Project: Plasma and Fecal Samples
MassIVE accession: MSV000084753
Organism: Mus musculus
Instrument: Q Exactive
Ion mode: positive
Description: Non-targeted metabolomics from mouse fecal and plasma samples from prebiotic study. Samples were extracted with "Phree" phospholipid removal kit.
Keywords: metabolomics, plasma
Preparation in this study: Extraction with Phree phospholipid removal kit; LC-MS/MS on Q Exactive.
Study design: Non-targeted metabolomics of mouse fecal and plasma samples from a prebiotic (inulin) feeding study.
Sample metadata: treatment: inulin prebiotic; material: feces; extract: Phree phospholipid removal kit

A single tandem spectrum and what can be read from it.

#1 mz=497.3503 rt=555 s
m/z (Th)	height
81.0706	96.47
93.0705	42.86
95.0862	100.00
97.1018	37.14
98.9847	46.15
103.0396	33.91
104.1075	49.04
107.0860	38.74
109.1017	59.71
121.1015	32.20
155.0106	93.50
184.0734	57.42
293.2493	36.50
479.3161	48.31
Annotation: Fragments with one fitting formula: 121.1015 C9H13+, 109.1017 C8H13+, 107.0860 C8H11+, 104.1075 C5H14NO+, 103.0396 C4H7O3+, 97.1018 C7H13+, 95.0862 C7H11+, 93.0705 C7H9+, 81.0706 C6H9+. Possible markers: 104.1075 (choline).
